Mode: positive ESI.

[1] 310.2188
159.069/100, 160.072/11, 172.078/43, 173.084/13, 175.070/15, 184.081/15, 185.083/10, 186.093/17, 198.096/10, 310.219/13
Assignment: Best ion formula, uncertain: C21H28NO+. Confidence 0.73. Observed at 297 s.

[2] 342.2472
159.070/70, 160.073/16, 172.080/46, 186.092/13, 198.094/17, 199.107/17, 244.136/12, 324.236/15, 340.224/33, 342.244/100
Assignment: Neutral losses: H2O to 324.236. Best ion formula, uncertain: C22H32NO2+. Observed at 307 s.

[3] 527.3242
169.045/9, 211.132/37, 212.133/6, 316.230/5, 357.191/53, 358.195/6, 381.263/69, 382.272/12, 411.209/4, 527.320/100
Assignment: Neutral losses: C6H10O4 to 381.263. Likely Rha-C10-C10, CCCCCCCC(CC(=O)O)OC(=O)CC(CCCCCCC)OC1OC(C)C(O)C(O)C1O or a close isomer (C26H48O9, [M+Na]+). Confidence 0.78. Observed at 307 s.
Candidates for C26H48O9 [M+Na]+, with the chance of each: Rha-C10-C10, CCCCCCCC(CC(=O)O)OC(=O)CC(CCCCCCC)OC1OC(C)C(O)C(O)C1O 0.78 | other 0.22

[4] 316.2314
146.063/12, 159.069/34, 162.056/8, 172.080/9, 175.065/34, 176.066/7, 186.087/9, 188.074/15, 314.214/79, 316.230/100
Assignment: Likely formula C20H29NO2 ([M+H]+, ion C20H30NO2+). Observed at 303 s.

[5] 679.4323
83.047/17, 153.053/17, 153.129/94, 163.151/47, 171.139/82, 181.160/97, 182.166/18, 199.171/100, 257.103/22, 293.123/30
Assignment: [M+H]+ of C34H62O13; a weak lead is CCCCCCCCCC(CC(=O)OC(CCCCCCC)CC(=O)O)OC1OC(C)C(O)C(O)C1OC1OC(C)C(O)C(O)C1O or something close to it. Class: Fatty Acyls. Confidence 0.52. Observed at 322 s.
Candidates for C34H62O13 [M+H]+, with the chance of each: CCCCCCCCCC(CC(=O)OC(CCCCCCC)CC(=O)O)OC1OC(C)C(O)C(O)C1OC1OC(C)C(O)C(O)C1O 0.17 | CCCCCCCCCC(CC(=O)O)OC(=O)CC(CCCCCCC)OC1OC(C)C(O)C(O)C1OC1OC(C)C(O)C(O)C1O 0.14 | other 0.69

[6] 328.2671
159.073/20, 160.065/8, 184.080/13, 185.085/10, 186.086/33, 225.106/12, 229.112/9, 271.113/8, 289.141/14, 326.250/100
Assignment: Best ion formula, uncertain: C22H34NO+. This scan alone may not settle the call. Observed at 332 s.

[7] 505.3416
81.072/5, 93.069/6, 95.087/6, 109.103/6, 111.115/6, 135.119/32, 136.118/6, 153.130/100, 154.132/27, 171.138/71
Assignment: Likely Rha-C10-C10, CCCCCCCC(CC(=O)O)OC(=O)CC(CCCCCCC)OC1OC(C)C(O)C(O)C1O or a close isomer (C26H48O9, [M+H]+). Much of the strong signal is not assigned to this ion. Observed at 303 s.

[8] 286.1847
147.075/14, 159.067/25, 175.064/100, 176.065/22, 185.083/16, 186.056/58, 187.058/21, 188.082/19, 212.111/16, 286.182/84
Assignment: Reads as calcium adduct ion (CaC15H29NNa+). This scan alone may not settle the call. Confidence 0.71. Observed at 334 s.

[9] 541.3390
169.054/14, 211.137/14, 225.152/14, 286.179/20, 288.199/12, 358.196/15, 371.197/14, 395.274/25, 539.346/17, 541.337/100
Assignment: Ion formula C27H50NaO9+; adduct and structure open. This scan alone may not settle the call. Observed at 326 s.

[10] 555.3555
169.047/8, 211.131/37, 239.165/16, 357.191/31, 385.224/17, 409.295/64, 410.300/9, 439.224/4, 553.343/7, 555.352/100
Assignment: Neutral losses: C6H10O4 to 409.295. [M+Na]+ of C28H52O9; a weak lead is CCCCCCCCCC(CC(=O)O)OC(=O)CC(CCCCCCC)OC1OC(C)C(O)C(O)C1O or something close to it. Confidence 0.51. Observed at 338 s.
Candidates for C28H52O9 [M+Na]+, with the chance of each: CCCCCCCCCC(CC(=O)O)OC(=O)CC(CCCCCCC)OC1OC(C)C(O)C(O)C1O 0.41 | CCCCCCCCCC(CC(=O)OC(CCCCCCC)CC(=O)O)OC1OC(C)C(O)C(O)C1O 0.14 | other 0.45

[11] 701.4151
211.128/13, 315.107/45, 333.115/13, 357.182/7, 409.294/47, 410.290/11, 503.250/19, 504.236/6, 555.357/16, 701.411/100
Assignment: Neutral losses: C6H10O4 to 555.357. Fragments: 555.357 C30H51O9+, 211.128 C10H20NaO3+. Likely formula C34H62O13 ([M+Na]+, ion C34H62NaO13+). Class: Fatty Acyls. Confidence 0.93. Observed at 321 s.
Candidates for C34H62O13 [M+Na]+, with the chance of each: CCCCCCCCCC(CC(=O)O)OC(=O)CC(CCCCCCC)OC1OC(C)C(O)C(O)C1OC1OC(C)C(O)C(O)C1O 0.30 | other 0.70

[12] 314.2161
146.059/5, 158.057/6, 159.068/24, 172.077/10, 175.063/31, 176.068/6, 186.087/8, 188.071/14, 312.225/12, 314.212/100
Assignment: Fragments: 188.071 C11H10NO2+, 172.077 C11H10NO+, 146.059 C9H8NO+. Best ion formula, uncertain: C20H28NO2+. Confidence 0.74. Observed at 300 s.
Candidates for C20H27NO2 [M+H]+, with the chance of each: 1-hydroxy-2-[(Z)-undec-4-enyl]quinolin-4-one, CCCCCCC=CCCCc1cc(=O)c2ccccc2n1O 0.07 | 1-methoxy-3-methyl-2-[(E)-non-2-enyl]quinolin-4-one, CCCCCCC=CCc1c(C)c(=O)c2ccccc2n1OC 0.05 | other 0.88

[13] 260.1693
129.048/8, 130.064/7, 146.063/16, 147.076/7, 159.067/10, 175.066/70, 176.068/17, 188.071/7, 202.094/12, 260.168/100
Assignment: Reads as calcium adduct ion (CaC15H26N+). This scan alone may not settle the call. Confidence 0.69. Observed at 317 s.

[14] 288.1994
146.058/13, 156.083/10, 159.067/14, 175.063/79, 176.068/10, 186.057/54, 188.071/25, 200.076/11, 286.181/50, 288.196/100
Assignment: Reads as magnesium adduct ion (MgC14H29N2ONa+). Confidence 0.58. Observed at 330 s.

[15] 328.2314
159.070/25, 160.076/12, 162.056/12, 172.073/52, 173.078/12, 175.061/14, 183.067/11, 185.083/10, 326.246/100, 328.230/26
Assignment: Ion formula C21H30NO2+; adduct and structure open. This scan alone may not settle the call. Much of the strong signal is not assigned to this ion. Observed at 294 s.

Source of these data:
Species: Pseudomonas aeruginosa
Mass spectrometer: microTOF LC
Preparation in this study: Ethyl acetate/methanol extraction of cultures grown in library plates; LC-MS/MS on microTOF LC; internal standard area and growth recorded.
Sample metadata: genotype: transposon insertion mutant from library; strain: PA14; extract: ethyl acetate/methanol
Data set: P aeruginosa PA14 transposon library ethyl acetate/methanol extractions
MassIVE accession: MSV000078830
